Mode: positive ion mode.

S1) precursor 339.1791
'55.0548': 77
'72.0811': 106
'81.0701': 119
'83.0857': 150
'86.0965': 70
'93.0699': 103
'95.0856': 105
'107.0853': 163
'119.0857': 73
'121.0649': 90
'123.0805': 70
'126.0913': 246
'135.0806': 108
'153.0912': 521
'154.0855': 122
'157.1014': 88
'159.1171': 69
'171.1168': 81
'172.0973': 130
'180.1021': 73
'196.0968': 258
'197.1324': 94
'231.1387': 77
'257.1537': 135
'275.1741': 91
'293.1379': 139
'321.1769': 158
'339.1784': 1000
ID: Precursor loses C2H6O to 293.1379, C6H12O6 to 159.1171. By mass alone: 172.0973 C8H14NO3+, 171.1168 C13H15+, 159.1171 C12H15+, 157.1014 C12H13+, 119.0857 C9H11+, 107.0853 C8H11+, 95.0856 C7H11+, 93.0699 C7H9+, 86.0965 C5H12N+, 83.0857 C6H11+, 81.0701 C6H9+, 72.0811 C4H10N+, 55.0548 C4H7+. No confident formula. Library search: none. Elutes at 182 s.

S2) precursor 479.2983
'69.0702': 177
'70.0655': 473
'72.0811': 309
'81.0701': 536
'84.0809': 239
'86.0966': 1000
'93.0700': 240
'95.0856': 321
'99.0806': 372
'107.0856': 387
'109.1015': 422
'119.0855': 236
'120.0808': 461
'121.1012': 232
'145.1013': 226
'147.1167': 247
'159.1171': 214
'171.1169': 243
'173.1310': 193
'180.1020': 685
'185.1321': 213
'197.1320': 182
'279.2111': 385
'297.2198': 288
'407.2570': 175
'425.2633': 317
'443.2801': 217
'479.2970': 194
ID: By mass alone: 171.1169 C13H15+, 159.1171 C12H15+, 147.1167 C11H15+, 145.1013 C11H13+, 121.1012 C9H13+, 120.0808 C8H10N+, 119.0855 C9H11+, 109.1015 C8H13+, 107.0856 C8H11+, 95.0856 C7H11+, 93.0700 C7H9+, 86.0966 C5H12N+, 84.0809 C5H10N+, 81.0701 C6H9+, 72.0811 C4H10N+, 70.0655 C4H8N+, 69.0702 C5H9+. No confident formula. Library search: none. Elutes at 182 s.

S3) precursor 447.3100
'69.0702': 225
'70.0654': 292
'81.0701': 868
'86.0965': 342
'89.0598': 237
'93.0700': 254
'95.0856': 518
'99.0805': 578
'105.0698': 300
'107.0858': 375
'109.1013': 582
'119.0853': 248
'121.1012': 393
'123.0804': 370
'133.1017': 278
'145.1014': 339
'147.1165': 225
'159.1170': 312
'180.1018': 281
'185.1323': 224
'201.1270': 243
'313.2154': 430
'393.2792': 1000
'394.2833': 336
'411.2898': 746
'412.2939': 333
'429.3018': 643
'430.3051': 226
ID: Precursor loses 2 H2O to 411.2898, 3 H2O to 393.2792. By mass alone: 159.1170 C12H15+, 147.1165 C11H15+, 145.1014 C11H13+, 133.1017 C10H13+, 121.1012 C9H13+, 119.0853 C9H11+, 109.1013 C8H13+, 107.0858 C8H11+, 105.0698 C8H9+, 95.0856 C7H11+, 93.0700 C7H9+, 89.0598 C4H9O2+, 86.0965 C5H12N+, 81.0701 C6H9+, 70.0654 C4H8N+, 69.0702 C5H9+. No confident formula. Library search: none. Elutes at 185 s.

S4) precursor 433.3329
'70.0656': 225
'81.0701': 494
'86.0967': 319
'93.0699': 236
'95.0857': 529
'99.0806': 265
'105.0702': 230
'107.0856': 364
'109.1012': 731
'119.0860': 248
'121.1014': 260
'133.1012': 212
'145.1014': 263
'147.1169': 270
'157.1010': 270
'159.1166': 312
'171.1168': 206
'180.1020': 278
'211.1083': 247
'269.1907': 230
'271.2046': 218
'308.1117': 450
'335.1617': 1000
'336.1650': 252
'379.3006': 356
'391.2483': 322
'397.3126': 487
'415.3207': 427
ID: Precursor loses H2O to 415.3207, 2 H2O to 397.3126, 3 H2O to 379.3006. By mass alone: 171.1168 C13H15+, 159.1166 C12H15+, 157.1010 C12H13+, 147.1169 C11H15+, 145.1014 C11H13+, 133.1012 C10H13+, 121.1014 C9H13+, 119.0860 C9H11+, 109.1012 C8H13+, 107.0856 C8H11+, 105.0702 C8H9+, 95.0857 C7H11+, 93.0699 C7H9+, 86.0967 C5H12N+, 81.0701 C6H9+, 70.0656 C4H8N+. No confident formula. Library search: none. Elutes at 185 s.

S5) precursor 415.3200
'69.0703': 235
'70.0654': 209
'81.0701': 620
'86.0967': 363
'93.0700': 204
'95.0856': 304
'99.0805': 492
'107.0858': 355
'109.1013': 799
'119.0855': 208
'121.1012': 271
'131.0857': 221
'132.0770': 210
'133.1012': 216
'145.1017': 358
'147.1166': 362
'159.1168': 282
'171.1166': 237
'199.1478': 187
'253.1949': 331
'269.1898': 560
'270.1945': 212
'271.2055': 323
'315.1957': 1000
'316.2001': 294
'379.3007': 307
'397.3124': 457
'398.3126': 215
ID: Precursor loses 2 H2O to 379.3007. By mass alone: 171.1166 C13H15+, 159.1168 C12H15+, 147.1166 C11H15+, 145.1017 C11H13+, 133.1012 C10H13+, 131.0857 C10H11+, 121.1012 C9H13+, 119.0855 C9H11+, 109.1013 C8H13+, 107.0858 C8H11+, 95.0856 C7H11+, 93.0700 C7H9+, 86.0967 C5H12N+, 81.0701 C6H9+, 70.0654 C4H8N+, 69.0703 C5H9+. No confident formula. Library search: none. Elutes at 185 s.

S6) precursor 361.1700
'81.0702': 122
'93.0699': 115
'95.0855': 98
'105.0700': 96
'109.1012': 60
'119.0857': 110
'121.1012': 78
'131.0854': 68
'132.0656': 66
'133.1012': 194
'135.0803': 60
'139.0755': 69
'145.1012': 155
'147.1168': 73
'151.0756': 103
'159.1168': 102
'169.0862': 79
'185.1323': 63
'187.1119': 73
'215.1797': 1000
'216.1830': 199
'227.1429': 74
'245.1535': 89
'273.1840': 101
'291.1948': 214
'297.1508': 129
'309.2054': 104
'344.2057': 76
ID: By mass alone: 159.1168 C12H15+, 147.1168 C11H15+, 145.1012 C11H13+, 133.1012 C10H13+, 132.0656 C5H10NO3+, 131.0854 C10H11+, 121.1012 C9H13+, 119.0857 C9H11+, 109.1012 C8H13+, 105.0700 C8H9+, 95.0855 C7H11+, 93.0699 C7H9+, 81.0702 C6H9+. No confident formula. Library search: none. Elutes at 186 s.

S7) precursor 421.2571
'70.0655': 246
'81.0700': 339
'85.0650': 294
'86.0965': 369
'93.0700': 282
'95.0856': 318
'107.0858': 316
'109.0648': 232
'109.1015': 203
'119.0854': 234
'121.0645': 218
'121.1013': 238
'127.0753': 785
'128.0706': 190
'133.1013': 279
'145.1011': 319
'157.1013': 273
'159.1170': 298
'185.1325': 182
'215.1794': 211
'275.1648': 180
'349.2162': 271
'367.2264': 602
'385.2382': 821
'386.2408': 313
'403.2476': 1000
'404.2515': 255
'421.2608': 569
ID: Precursor loses H2O to 403.2476, 3 H2O to 367.2264. By mass alone: 159.1170 C12H15+, 157.1013 C12H13+, 145.1011 C11H13+, 133.1013 C10H13+, 121.1013 C9H13+, 119.0854 C9H11+, 109.1015 C8H13+, 107.0858 C8H11+, 95.0856 C7H11+, 93.0700 C7H9+, 86.0965 C5H12N+, 81.0700 C6H9+, 70.0655 C4H8N+. No confident formula. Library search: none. Elutes at 186 s.

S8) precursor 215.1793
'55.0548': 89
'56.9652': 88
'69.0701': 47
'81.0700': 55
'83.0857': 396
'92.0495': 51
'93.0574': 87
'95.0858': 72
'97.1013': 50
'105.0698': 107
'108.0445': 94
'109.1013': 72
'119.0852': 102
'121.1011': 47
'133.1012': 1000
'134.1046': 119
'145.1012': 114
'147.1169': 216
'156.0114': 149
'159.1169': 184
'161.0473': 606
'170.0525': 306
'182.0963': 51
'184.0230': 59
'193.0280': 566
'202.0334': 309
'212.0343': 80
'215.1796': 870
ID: Ion formula C16H23+; adduct and structure open. A better scan would help confirm this. Elutes at 186 s.
Peak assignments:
  215.1796 = C16H23+ (precursor)
  159.1169 = C12H15+ (C4H8 lost)
  147.1169 = C11H15+ (C5H8 lost)
  145.1012 = C11H13+ (C5H10 lost)
  133.1012 = C10H13+ (C6H10 lost)
  121.1011 = C9H13+ (C7H10 lost)
  119.0852 = C9H11+ (C7H12 lost)
  109.1013 = C8H13+
  105.0698 = C8H9+
  97.1013 = C7H13+
  95.0858 = C7H11+
  83.0857 = C6H11+
  81.0700 = C6H9+
  69.0701 = C5H9+
  55.0548 = C4H7+

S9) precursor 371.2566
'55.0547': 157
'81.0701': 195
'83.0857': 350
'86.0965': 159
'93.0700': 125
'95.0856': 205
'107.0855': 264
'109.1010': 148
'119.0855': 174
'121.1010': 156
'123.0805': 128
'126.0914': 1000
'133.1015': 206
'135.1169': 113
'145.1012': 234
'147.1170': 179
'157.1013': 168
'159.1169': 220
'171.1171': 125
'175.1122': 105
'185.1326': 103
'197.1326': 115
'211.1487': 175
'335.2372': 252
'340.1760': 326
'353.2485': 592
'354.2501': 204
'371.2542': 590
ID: Precursor loses 2 H2O to 335.2372. By mass alone: 171.1171 C13H15+, 159.1169 C12H15+, 157.1013 C12H13+, 147.1170 C11H15+, 145.1012 C11H13+, 135.1169 C10H15+, 133.1015 C10H13+, 121.1010 C9H13+, 119.0855 C9H11+, 109.1010 C8H13+, 107.0855 C8H11+, 95.0856 C7H11+, 93.0700 C7H9+, 86.0965 C5H12N+, 83.0857 C6H11+, 81.0701 C6H9+, 55.0547 C4H7+. No confident formula. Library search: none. Elutes at 187 s.

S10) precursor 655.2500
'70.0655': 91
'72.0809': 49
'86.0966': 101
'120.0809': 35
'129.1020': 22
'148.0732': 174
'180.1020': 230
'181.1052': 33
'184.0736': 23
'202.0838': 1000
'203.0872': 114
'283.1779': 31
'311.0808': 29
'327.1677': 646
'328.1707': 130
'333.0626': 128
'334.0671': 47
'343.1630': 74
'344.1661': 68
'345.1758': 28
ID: By mass alone: 86.0966 C5H12N+, 70.0655 C4H8N+. No confident formula. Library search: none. Elutes at 188 s.

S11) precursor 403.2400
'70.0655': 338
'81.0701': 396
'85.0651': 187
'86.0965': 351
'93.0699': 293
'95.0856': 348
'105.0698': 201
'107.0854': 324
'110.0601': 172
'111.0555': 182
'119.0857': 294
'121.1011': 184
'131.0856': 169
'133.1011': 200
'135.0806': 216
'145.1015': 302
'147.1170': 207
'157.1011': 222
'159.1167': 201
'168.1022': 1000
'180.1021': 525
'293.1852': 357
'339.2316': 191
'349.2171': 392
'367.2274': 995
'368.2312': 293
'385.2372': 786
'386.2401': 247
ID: By mass alone: 159.1167 C12H15+, 157.1011 C12H13+, 147.1170 C11H15+, 145.1015 C11H13+, 133.1011 C10H13+, 131.0856 C10H11+, 121.1011 C9H13+, 119.0857 C9H11+, 111.0555 C5H7N2O+, 107.0854 C8H11+, 105.0698 C8H9+, 95.0856 C7H11+, 93.0699 C7H9+, 86.0965 C5H12N+, 85.0651 C5H9O+, 81.0701 C6H9+, 70.0655 C4H8N+. No confident formula. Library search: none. Elutes at 188 s.

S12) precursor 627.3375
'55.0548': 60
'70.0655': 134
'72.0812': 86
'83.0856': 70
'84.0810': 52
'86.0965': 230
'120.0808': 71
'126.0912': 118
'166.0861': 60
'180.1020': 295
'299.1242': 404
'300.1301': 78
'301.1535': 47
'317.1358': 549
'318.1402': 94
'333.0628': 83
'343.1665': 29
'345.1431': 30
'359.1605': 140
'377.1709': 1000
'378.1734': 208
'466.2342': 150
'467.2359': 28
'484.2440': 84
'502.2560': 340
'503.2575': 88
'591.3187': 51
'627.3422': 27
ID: Likely formula C33H46N4O8 ([M+H]+, ion C33H47N4O8+). Elutes at 189 s.
Peak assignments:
  627.3422 = C33H47N4O8+ (precursor)
  591.3187 = C33H43N4O6+ (2 H2O lost)
  484.2440 = C26H34N3O6+
  466.2342 = C26H32N3O5+
  377.1709 = C19H25N2O6+
  359.1605 = C19H23N2O5+
  317.1358 = C13H21N2O7+
  301.1535 = C17H21N2O3+
  299.1242 = C13H19N2O6+
  180.1020 = C10H14NO2+
  166.0861 = C9H12NO2+
  126.0912 = C7H12NO+
  120.0808 = C8H10N+
  86.0965 = C5H12N+
  84.0810 = C5H10N+
  83.0856 = C6H11+
  72.0812 = C4H10N+
  70.0655 = C4H8N+
  55.0548 = C4H7+

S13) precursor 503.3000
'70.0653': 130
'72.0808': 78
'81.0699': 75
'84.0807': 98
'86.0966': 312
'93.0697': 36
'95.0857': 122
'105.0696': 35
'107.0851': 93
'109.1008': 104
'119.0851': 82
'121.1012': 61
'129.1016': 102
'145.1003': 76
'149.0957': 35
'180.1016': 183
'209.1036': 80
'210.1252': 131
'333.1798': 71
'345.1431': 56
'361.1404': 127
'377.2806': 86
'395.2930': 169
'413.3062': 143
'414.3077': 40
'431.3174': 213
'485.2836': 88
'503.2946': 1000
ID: By mass alone: 121.1012 C9H13+, 119.0851 C9H11+, 109.1008 C8H13+, 107.0851 C8H11+, 105.0696 C8H9+, 95.0857 C7H11+, 93.0697 C7H9+, 86.0966 C5H12N+, 84.0807 C5H10N+, 81.0699 C6H9+, 72.0808 C4H10N+, 70.0653 C4H8N+. No confident formula. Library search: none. Elutes at 189 s.

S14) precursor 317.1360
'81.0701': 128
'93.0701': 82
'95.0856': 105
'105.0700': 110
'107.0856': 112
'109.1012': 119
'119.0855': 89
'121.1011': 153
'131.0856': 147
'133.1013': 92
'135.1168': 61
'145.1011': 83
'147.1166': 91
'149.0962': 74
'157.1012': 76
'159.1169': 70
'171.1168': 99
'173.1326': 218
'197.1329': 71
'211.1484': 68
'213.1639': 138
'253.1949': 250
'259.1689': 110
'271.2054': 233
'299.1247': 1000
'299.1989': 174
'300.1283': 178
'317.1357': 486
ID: Likely formula C16H22O5 ([M+Na]+, ion C16H22NaO5+). Elutes at 190 s.
Peak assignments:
  317.1357 = C16H22NaO5+ (precursor)
  299.1247 = C16H20NaO4+ (H2O lost)
  197.1329 = C15H17+
  173.1326 = C13H17+
  171.1168 = C13H15+
  159.1169 = C12H15+
  157.1012 = C12H13+
  149.0962 = C10H13O+
  147.1166 = C11H15+
  145.1011 = C11H13+
  135.1168 = C10H15+
  133.1013 = C10H13+
  131.0856 = C10H11+
  121.1011 = C9H13+
  119.0855 = C9H11+
  109.1012 = C8H13+
  107.0856 = C8H11+
  105.0700 = C8H9+
  95.0856 = C7H11+
  93.0701 = C7H9+
  81.0701 = C6H9+

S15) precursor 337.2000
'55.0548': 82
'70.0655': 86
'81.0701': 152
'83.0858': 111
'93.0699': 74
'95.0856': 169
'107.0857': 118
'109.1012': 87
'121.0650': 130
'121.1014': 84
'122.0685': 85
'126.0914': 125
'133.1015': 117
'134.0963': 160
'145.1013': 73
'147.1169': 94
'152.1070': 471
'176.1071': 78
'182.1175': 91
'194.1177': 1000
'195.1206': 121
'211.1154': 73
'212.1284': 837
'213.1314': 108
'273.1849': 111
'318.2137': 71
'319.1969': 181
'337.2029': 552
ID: Ion formula C19H29O5+; adduct and structure open. A better scan would help confirm this. Much of the strong signal is not assigned to this ion. Elutes at 191 s.

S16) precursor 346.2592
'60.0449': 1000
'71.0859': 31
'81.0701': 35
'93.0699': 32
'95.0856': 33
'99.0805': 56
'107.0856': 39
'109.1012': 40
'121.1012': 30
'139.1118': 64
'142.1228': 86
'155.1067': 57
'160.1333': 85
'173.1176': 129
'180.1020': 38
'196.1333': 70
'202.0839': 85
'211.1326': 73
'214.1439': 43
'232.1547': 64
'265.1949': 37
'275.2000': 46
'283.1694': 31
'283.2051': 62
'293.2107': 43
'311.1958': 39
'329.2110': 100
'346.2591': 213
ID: Ion formula probably C18H36NO5+. A better scan would help confirm this. Elutes at 191 s.
Peak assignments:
  346.2591 = C18H36NO5+ (precursor)
  293.2107 = C18H29O3+ (2 H2O + NH3 lost)
  275.2000 = C18H27O2+ (H9NO3 lost)
  232.1547 = C11H22NO4+
  214.1439 = C11H20NO3+
  173.1176 = C9H17O3+
  160.1333 = C8H18NO2+
  155.1067 = C9H15O2+
  142.1228 = C8H16NO+
  139.1118 = C9H15O+
  109.1012 = C8H13+
  99.0805 = C6H11O+
  60.0449 = C2H6NO+

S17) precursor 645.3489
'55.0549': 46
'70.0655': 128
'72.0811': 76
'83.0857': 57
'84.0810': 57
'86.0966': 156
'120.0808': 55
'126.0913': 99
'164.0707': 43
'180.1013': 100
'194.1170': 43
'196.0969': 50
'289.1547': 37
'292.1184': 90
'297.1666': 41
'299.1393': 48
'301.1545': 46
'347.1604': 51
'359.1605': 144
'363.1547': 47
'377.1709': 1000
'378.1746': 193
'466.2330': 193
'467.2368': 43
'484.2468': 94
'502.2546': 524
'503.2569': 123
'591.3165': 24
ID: Likely formula C33H48N4O9 ([M+H]+, ion C33H49N4O9+). Elutes at 191 s.
Peak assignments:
  502.2546 = C26H36N3O7+
  466.2330 = C26H32N3O5+
  377.1709 = C19H25N2O6+
  363.1547 = C18H23N2O6+
  359.1605 = C19H23N2O5+
  347.1604 = C18H23N2O5+
  301.1545 = C17H21N2O3+
  299.1393 = C17H19N2O3+
  297.1666 = C11H25N2O7+
  292.1184 = C15H18NO5+
  196.0969 = C10H14NO3+
  194.1170 = C11H16NO2+
  180.1013 = C10H14NO2+
  164.0707 = C9H10NO2+
  126.0913 = C7H12NO+
  120.0808 = C8H10N+
  86.0966 = C5H12N+
  84.0810 = C5H10N+
  83.0857 = C6H11+
  72.0811 = C4H10N+
  70.0655 = C4H8N+
  55.0549 = C4H7+

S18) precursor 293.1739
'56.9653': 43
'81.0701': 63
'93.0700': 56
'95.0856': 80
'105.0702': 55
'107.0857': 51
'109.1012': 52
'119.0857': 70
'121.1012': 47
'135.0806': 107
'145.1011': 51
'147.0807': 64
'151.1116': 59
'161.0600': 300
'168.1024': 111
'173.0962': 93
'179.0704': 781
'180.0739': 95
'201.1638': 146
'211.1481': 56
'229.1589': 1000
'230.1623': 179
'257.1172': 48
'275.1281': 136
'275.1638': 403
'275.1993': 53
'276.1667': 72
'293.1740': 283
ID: Ion formula probably C17H25O4+. Elutes at 192 s.
Peak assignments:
  293.1740 = C17H25O4+ (precursor)
  275.1638 = C17H23O3+ (H2O lost)
  229.1589 = C16H21O+ (CH2O2 + H2O lost)
  211.1481 = C16H19+ (CH6O4 lost)
  201.1638 = C15H21+ (C2H4O4 lost)
  179.0704 = C10H11O3+
  173.0962 = C12H13O+
  161.0600 = C10H9O2+
  151.1116 = C10H15O+
  147.0807 = C10H11O+
  145.1011 = C11H13+
  135.0806 = C9H11O+
  121.1012 = C9H13+
  119.0857 = C9H11+
  109.1012 = C8H13+
  107.0857 = C8H11+
  105.0702 = C8H9+
  95.0856 = C7H11+
  93.0700 = C7H9+
  81.0701 = C6H9+

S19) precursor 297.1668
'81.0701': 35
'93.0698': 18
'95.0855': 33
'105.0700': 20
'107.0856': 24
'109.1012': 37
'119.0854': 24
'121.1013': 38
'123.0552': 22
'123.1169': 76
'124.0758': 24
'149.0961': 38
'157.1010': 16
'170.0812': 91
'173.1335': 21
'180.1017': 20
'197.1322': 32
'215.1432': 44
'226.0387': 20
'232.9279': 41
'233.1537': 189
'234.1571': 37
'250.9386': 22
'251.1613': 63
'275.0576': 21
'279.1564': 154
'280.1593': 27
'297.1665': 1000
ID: Ion formula probably C14H26NaO5+. A better scan would help confirm this. Elutes at 192 s.

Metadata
Organism or sample type: Rattus norvegicus
Mass spectrometer: Q Exactive
Material: feces
Dataset: ONR RatStudy
Keywords: Sleep Deprivation
MassIVE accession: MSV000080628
